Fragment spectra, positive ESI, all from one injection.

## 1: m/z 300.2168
283.151: 51
282.242: 87
265.143: 100
247.132: 39
237.148: 83 C14H21O3+ (C2H9NO lost)
223.133: 27 C13H19O3+ (C3H11NO lost)
219.138: 41 C14H19O2+ (C2H11NO2 lost)
205.122: 30 C13H17O2+ (C3H13NO2 lost)
201.128: 22 C14H17O+ (C2H13NO3 lost)
195.138: 28 C12H19O2+
187.112: 30 C13H15O+
177.127: 63
159.117: 21 C12H15+
137.060: 17 C8H9O2+
123.080: 25 C8H11O+
113.060: 30 C6H9O2+
109.065: 24 C7H9O+
89.060: 24
Interpretation: Ion formula probably C16H30NO4+. The call may need more than this one scan. Confidence 0.61. It comes off at 367 s.

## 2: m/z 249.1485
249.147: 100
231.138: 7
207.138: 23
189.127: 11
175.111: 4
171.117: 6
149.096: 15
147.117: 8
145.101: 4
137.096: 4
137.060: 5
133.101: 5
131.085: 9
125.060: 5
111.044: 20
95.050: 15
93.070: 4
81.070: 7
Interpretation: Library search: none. No formula scored well. Mass differences fit H2O to 231.138, C2H2O to 207.138, C2H4O2 to 189.127. By mass alone: 145.101 C11H13+, 133.101 C10H13+, 131.085 C10H11+, 125.060 C7H9O2+, 111.044 C6H7O2+, 95.050 C6H7O+, 93.070 C7H9+, 81.070 C6H9+. It comes off at 379 s.

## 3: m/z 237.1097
237.110: 100 C11H18NaO4+ precursor
219.139: 11
191.105: 4 C10H16NaO2+ (CH2O2 lost)
179.107: 11 C11H15O2+ (H3NaO2 lost)
177.127: 8
163.075: 4 C10H11O2+ (CH7NaO2 lost)
161.096: 5 C11H13O+ (H5NaO3 lost)
159.116: 6
137.096: 6 C9H13O+
135.080: 4 C9H11O+
123.080: 12 C8H11O+
121.101: 4
119.086: 4 C9H11+
109.065: 5 C7H9O+
107.086: 4 C8H11+
97.065: 5 C6H9O+
95.086: 4 C7H11+
93.070: 5 C7H9+
Interpretation: Ion formula probably C11H18NaO4+. Confidence 0.59. It comes off at 360 s.

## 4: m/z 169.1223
169.122: 6 C10H17O2+ precursor
133.101: 14 C10H13+ (2 H2O lost)
125.107: 12
124.112: 11
123.117: 45 C9H15+ (CH2O2 lost)
123.081: 6 C8H11O+ (C2H6O lost)
111.081: 6 C7H11O+ (C3H6O lost)
109.102: 8 C8H13+ (C2H4O2 lost)
109.065: 13 C7H9O+ (C3H8O lost)
107.086: 5 C8H11+ (C2H6O2 lost)
105.070: 14 C8H9+ (C2H8O2 lost)
95.086: 9 C7H11+ (C3H6O2 lost)
93.070: 20 C7H9+ (C3H8O2 lost)
91.055: 9 C7H7+ (C3H10O2 lost)
86.956: 9
83.086: 23 C6H11+ (C4H6O2 lost)
81.070: 100 C6H9+ (C4H8O2 lost)
79.055: 9 C6H7+ (C4H10O2 lost)
Interpretation: Likely formula C10H16O2 ([M+H]+, ion C10H17O2+). Confidence 0.77. It comes off at 379 s.
Candidates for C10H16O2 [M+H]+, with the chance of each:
Chrysanthemic acid, CC(C)=CC1C(C(=O)O)C1(C)C (5%)
CC1COC(=O)C2C(C)CCC12 (5%)
not listed (90%)

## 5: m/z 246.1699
229.143: 95 C12H21O4+ (NH3 lost)
228.232: 4
211.133: 35 C12H19O3+ (H2O + NH3 lost)
193.122: 100 C12H17O2+ (2 H2O + NH3 lost)
175.112: 8 C12H15O+ (H9NO3 lost)
165.128: 30 C11H17O+ (CH7NO3 lost)
147.117: 38 C11H15+ (CH9NO4 lost)
119.086: 4
105.070: 5 C8H9+
81.070: 3
Interpretation: Probably FA 12:2;O2, C12H20O4, as [M+NH4]+. Confidence 0.70. It comes off at 388 s.

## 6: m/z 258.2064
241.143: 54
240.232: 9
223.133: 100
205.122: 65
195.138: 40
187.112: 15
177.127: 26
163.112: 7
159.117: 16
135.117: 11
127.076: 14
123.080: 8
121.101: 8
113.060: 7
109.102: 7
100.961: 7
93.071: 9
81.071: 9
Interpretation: Likely formula C14H24O3 ([M+NH4]+, ion C14H28NO3+). Some main peaks are unassigned, so the spectrum may be mixed. It comes off at 394 s.

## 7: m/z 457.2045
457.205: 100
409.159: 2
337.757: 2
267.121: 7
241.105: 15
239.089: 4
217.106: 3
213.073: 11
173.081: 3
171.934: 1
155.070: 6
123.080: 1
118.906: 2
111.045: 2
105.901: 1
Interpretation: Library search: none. No formula scored well. By mass alone: 155.070 C8H11O3+, 123.080 C8H11O+, 111.045 C6H7O2+. It comes off at 394 s.

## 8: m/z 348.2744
348.276: 27 C18H38NO5+ precursor
316.248: 35 C17H34NO4+ (CH4O lost)
298.237: 9
288.217: 10 C15H30NO4+ (C3H8O lost)
262.201: 17
258.207: 14 C14H28NO3+ (C4H10O2 lost)
246.206: 100 C13H28NO3+
232.191: 53 C12H26NO3+
216.195: 9 C12H26NO2+
186.185: 9 C11H24NO+
172.170: 9 C10H22NO+
118.087: 37 C5H12NO2+
113.060: 10 C6H9O2+
106.087: 49 C4H12NO2+
99.045: 10 C5H7O2+
97.065: 10 C6H9O+
95.086: 10 C7H11+
88.076: 44 C4H10NO+
Interpretation: Likely formula C18H37NO5 ([M+H]+, ion C18H38NO5+). Confidence 0.75. It comes off at 361 s.

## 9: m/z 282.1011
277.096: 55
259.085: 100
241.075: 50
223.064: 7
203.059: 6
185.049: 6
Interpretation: Reads as metal adduct ion. Confidence 0.75. It comes off at 373 s.

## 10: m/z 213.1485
195.138: 100 C12H19O2+ (H2O lost)
177.127: 78 C12H17O+ (2 H2O lost)
159.117: 35 C12H15+ (3 H2O lost)
153.127: 9 C10H17O+ (C2H4O2 lost)
149.133: 37 C11H17+ (CH2O2 + H2O lost)
137.096: 17 C9H13O+ (C3H8O2 lost)
135.117: 63 C10H15+ (C2H6O3 lost)
133.101: 21 C10H13+ (C2H8O3 lost)
121.101: 13
119.086: 68 C9H11+ (C3H10O3 lost)
113.060: 17 C6H9O2+
109.101: 12 C8H13+
107.086: 21 C8H11+
95.086: 15 C7H11+
93.070: 23 C7H9+
88.076: 10
85.065: 11 C5H9O+
81.070: 12 C6H9+
Interpretation: Likely formula C12H20O3 ([M+H]+, ion C12H21O3+). Confidence 0.88. It comes off at 393 s.

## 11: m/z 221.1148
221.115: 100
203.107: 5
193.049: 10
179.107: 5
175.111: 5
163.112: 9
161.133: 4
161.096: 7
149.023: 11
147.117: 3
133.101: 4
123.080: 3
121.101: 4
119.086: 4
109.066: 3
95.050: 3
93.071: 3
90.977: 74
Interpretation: Composition C11H18NaO3+; not identified further. This ion alone may not settle the call. It comes off at 364 s.

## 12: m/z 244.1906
209.154: 12 C13H21O2+ (H2O + NH3 lost)
209.118: 5
191.143: 15 C13H19O+ (2 H2O + NH3 lost)
173.132: 28 C13H17+ (H9NO3 lost)
149.132: 23 C11H17+ (C2H9NO3 lost)
145.086: 29 C7H13O3+ (C6H13N lost)
133.101: 6 C10H13+
127.076: 26 C7H11O2+
109.065: 25 C7H9O+
107.086: 3
99.081: 6 C6H11O+
81.070: 100 C6H9+
Interpretation: Likely formula C13H22O3 ([M+NH4]+, ion C13H26NO3+). Confidence 0.86. It comes off at 369 s.

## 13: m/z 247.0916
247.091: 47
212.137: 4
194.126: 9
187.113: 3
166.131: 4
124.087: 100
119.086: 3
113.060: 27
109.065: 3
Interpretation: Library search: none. No formula scored well. By mass alone: 124.087 C6H10N3+, 113.060 C6H9O2+. It comes off at 374 s.

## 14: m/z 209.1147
209.115: 100 C10H18NaO3+ precursor
191.143: 8
191.107: 6
163.112: 6
149.133: 24
149.096: 6 C10H13O+ (H5NaO2 lost)
143.997: 8
133.101: 13 C10H13+ (H5NaO3 lost)
131.086: 7 C10H11+ (H7NaO3 lost)
121.101: 7
107.086: 8 C8H11+
105.070: 7 C8H9+
102.970: 8
95.086: 8 C7H11+
93.070: 12 C7H9+
85.964: 7
84.960: 34
81.071: 12 C6H9+
Interpretation: Ion formula probably C10H18NaO3+. Confidence 0.88. It comes off at 378 s.
Candidates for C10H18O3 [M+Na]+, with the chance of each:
10-oxocapric acid, O=CCCCCCCCCC(=O)O (4%)
Epomediol, CC1(C)OC2(C)C(O)CC1CC2O (4%)
9-oxo capric acid, CC(=O)CCCCCCCC(=O)O (3%)
not listed (89%)

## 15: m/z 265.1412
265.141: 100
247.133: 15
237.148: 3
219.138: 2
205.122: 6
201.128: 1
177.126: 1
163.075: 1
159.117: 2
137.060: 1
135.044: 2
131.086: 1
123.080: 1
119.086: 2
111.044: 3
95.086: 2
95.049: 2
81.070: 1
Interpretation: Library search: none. No formula scored well. By mass alone: 111.044 C6H7O2+, 95.086 C7H11+, 95.049 C6H7O+, 81.070 C6H9+. It comes off at 371 s.

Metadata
MS platform: Q Exactive
Run type: blank
Study: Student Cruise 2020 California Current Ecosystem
